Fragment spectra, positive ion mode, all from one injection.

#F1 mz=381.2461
strong (>30%): 317.247 [C21H33O2+ loss of CH4OS]
medium (5-30%): 81.070 [C6H9+] 95.086 [C7H11+] 105.070 [C8H9+] 107.086 [C8H11+] 109.101 [C8H13+] 119.086 [C9H11+] 121.101 125.096 [C8H13O+] 133.102 135.117 137.096 [C9H13O+] 145.102 [C11H13+] 147.117 [C11H15+] 159.117 [C12H15+] 161.132 [C12H17+] 173.133 [C13H17+] 187.148 [C14H19+] 201.164 [C15H21+] 213.164 [C16H21+] 253.195 [C19H25+] 255.211 [C19H27+] 281.226 [C21H29+] 299.237 [C21H31O+ loss of CH6O2S] 363.305
weak (<5%): 85.065 [C5H9O+] 111.080 [C7H11O+] 199.148 [C15H19+]
Assignment: Ion formula probably C22H37O3S+. Confidence 0.54. tR 292 s.

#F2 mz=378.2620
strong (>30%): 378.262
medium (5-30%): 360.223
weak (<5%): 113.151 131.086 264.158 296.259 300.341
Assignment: Ion formula probably C20H37NNaO4+. A better scan would help confirm this. tR 296 s.

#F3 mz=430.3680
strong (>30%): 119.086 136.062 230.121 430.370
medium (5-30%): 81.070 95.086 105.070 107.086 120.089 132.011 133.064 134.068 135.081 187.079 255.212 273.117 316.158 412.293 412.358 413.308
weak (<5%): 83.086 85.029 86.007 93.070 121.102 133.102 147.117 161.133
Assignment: Ion formula probably C28H48NO2+. Much of the strong signal is not assigned to this ion. tR 302 s.

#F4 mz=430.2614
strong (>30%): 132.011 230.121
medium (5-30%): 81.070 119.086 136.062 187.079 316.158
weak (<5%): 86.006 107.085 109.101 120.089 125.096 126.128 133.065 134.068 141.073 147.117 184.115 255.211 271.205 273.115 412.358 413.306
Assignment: Low-mass fragments fit 136.062 C5H6N5+, 119.086 C9H11+, 81.070 C6H9+. Candidate ion formulas, none certain: C22H40NO5S+, score 0.36. tR 304 s.

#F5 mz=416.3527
strong (>30%): 416.354 [C27H46NO2+ (precursor)]
medium (5-30%): 109.102 [C8H13+] 118.086 [C5H12NO2+] 125.096 [C8H13O+] 147.117 [C11H15+] 254.200 255.212 [C19H27+] 271.208 272.209
weak (<5%): 70.066 [C4H8N+] 81.070 [C6H9+] 83.086 [C6H11+] 95.086 [C7H11+] 107.086 [C8H11+] 110.105 121.101 126.100 127.112 [C8H15O+] 145.102 [C11H13+] 146.105 159.117 [C12H15+] 161.133 [C12H17+] 169.124 173.133 [C13H17+] 214.168 273.223 398.309 398.348
Assignment: Tentatively Tomatidine, CC1CCC2(NC1)OC1CC3C4CCC5CC(O)CCC5(C)C4CCC3(C)C1C2C (C27H45NO2, [M+H]+). Class: Steroids and steroid derivatives. Confidence 0.58. tR 313 s.
Ranked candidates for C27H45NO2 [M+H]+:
Tomatidine, CC1CCC2(NC1)OC1CC3C4CCC5CC(O)CCC5(C)C4CCC3(C)C1C2C, p=0.58
C=C(CN)CCC1OC2CC3C4CCC5CC(O)CCC5(C)C4CCC3(C)C2C1C, p=0.04
none of these, p=0.38

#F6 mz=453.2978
strong (>30%): 453.296 [C27H42NaO4+ (precursor)]
medium (5-30%): 95.086 [C7H11+] 107.086 [C8H11+] 119.086 [C9H11+] 133.101 355.264 [C24H35O2+ loss of C3H7NaO2]
weak (<5%): 81.070 [C6H9+] 83.086 [C6H11+] 93.070 [C7H9+] 105.070 [C8H9+] 109.101 [C8H13+] 121.101 131.086 [C10H11+] 135.116 145.101 [C11H13+] 147.117 [C11H15+] 157.101 [C12H13+] 159.117 [C12H15+] 161.132 [C12H17+] 171.117 [C13H15+] 173.132 [C13H17+] 175.147 [C13H19+] 185.132 [C14H17+] 187.148 [C14H19+] 189.163 [C14H21+] 201.163 [C15H21+] 203.178 [C15H23+] 213.164 [C16H21+]
Assignment: Ion formula probably C27H42NaO4+. Another ion of the same compound would help confirm this. Confidence 0.71. tR 324 s.

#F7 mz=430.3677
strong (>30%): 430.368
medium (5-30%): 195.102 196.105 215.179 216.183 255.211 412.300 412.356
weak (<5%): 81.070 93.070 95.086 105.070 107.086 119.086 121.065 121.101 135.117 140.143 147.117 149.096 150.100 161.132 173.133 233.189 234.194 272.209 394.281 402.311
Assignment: Ion formula probably C28H48NO2+. tR 325 s.

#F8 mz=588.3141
strong (>30%): 188.092 [C8H14NO4+] 285.242 [C17H33O3+]
medium (5-30%): 57.070 [C4H9+] 71.086 [C5H11+] 95.086 [C7H11+] 122.060 [C7H8NO+] 134.060 [C8H8NO+] 140.070 [C7H10NO2+] 152.070 [C8H10NO2+] 170.081 [C8H12NO3+] 220.037 [C7H11NO5P+] 486.261 [C24H41NO7P+] 504.275
weak (<5%): 68.050 80.050 [C5H6N+] 81.070 [C6H9+] 86.060 95.049 106.065 [C7H8N+] 124.015 [C2H7NO3P+] 199.022 206.103 [C8H16NO5+] 233.866 276.063 294.073 379.045 400.110 494.743
Assignment: Ion formula probably C25H51NO12P+. Confidence 0.50. tR 329 s.

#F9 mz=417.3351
strong (>30%): 119.086 [C9H11+] 120.089
medium (5-30%): 121.092
weak (<5%): 417.332 [C27H45O3+ (precursor)]
Assignment: Likely formula C27H44O3 ([M+H]+, ion C27H45O3+). Class: Steroids and steroid derivatives. Confidence 0.87. tR 334 s.
Ranked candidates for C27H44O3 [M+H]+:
Secalciferol, C=C1CCC(O)CC1=CC=C1CCCC2(C)C1CCC2C(C)CCC(O)C(C)(C)O, p=0.30
7alpha,26-dihydroxycholest-4-en-3-one, CC(CO)CCCC(C)C1CCC2C3C(O)CC4=CC(=O)CCC4(C)C3CCC12C, p=0.19
CC(CCCC(C)(O)CO)C1CCC2C3CCC4=CC(=O)CCC4(C)C3CCC12C, p=0.11
5alpha,8alpha-epidioxycholest-6-en-3beta-ol, CC(C)CCCC(C)C1CCC2C1(C)CCC1C23C=CC2(CC(O)CCC12C)OO3, p=0.08
CC12CCC(=O)C=C1CC(CCCCCCCO)C1C2CCC2(C)C1CCC2(C)O, p=0.07
none of these, p=0.25

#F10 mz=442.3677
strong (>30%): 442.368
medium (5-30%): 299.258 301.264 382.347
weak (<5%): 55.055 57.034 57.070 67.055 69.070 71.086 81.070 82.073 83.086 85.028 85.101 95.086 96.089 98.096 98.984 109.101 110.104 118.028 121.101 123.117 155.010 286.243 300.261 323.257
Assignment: Losses from the precursor: C2H4O2 to 382.347. Low-mass fragments fit 123.117 C9H15+, 109.101 C8H13+, 98.096 C6H12N+, 95.086 C7H11+, 85.101 C6H13+, 85.028 C4H5O2+, 83.086 C6H11+, 81.070 C6H9+, 71.086 C5H11+, 69.070 C5H9+, 67.055 C5H7+, 57.070 C4H9+, 57.034 C3H5O+, 55.055 C4H7+. tR 344 s.

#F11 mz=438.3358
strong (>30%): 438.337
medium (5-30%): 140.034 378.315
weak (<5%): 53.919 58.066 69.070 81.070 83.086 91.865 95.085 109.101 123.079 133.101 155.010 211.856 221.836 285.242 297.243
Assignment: Losses from the precursor: C2H4O2 to 378.315. Low-mass fragments fit 140.034 C6H6NO3+, 109.101 C8H13+, 95.085 C7H11+, 81.070 C6H9+, 69.070 C5H9+, 58.066 C3H8N+. tR 345 s.

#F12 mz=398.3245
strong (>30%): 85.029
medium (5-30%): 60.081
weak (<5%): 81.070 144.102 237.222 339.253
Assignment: Low-mass fragments fit 85.029 C4H5O2+, 60.081 C3H10N+. tR 383 s.

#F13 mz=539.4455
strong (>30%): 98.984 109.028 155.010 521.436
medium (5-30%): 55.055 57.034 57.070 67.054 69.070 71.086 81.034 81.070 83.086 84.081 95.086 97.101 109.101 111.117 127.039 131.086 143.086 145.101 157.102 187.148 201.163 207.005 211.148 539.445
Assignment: Losses from the precursor: H2O to 521.436. Low-mass fragments fit 157.102 C12H13+, 145.101 C11H13+, 143.086 C11H11+, 131.086 C10H11+, 127.039 C6H7O3+, 111.117 C8H15+, 109.101 C8H13+, 109.028 C6H5O2+, 97.101 C7H13+, 95.086 C7H11+, 84.081 C5H10N+, 83.086 C6H11+, 81.070 C6H9+, 81.034 C5H5O+, 71.086 C5H11+, 69.070 C5H9+, 67.054 C5H7+, 57.070 C4H9+, 57.034 C3H5O+, 55.055 C4H7+. tR 384 s.

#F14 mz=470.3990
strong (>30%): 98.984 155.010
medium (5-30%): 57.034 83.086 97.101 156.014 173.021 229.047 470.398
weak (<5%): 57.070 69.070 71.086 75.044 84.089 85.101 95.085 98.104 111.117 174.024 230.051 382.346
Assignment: Low-mass fragments fit 97.101 C7H13+, 83.086 C6H11+, 57.034 C3H5O+. tR 389 s.

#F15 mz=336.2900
strong (>30%): 60.045 [C2H6NO+] 69.070 [C5H9+] 259.242 [C19H31+ loss of C2H7NO2] 276.269 [C19H34N+ loss of C2H4O2]
medium (5-30%): 55.055 [C4H7+] 56.050 [C3H6N+] 57.070 [C4H9+] 67.055 [C5H7+] 79.054 [C6H7+] 81.070 [C6H9+] 83.086 [C6H11+] 91.054 [C7H7+] 93.070 [C7H9+] 95.086 [C7H11+] 96.081 [C6H10N+] 97.101 [C7H13+] 102.055 [C4H8NO2+] 105.070 [C8H9+] 108.081 [C7H10N+] 111.117 [C8H15+] 119.086 [C9H11+] 121.102 133.101 147.117 [C11H15+] 156.102 [C8H14NO2+] 294.279 [C19H36NO+ loss of C2H2O] 318.279 [C21H36NO+ loss of H2O] 336.289 [C21H38NO2+ (precursor)]
Assignment: The ion is C21H38NO2+. Confidence 1.00. tR 407 s.
Ranked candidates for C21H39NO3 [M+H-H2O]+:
CCCCCCCCCCCCCC1=C(C(O)C(CO)NC(C)=O)C1, p=0.13
none of these, p=0.87

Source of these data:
Source given for the study: environmental samples
MS platform: Q Exactive
Preparation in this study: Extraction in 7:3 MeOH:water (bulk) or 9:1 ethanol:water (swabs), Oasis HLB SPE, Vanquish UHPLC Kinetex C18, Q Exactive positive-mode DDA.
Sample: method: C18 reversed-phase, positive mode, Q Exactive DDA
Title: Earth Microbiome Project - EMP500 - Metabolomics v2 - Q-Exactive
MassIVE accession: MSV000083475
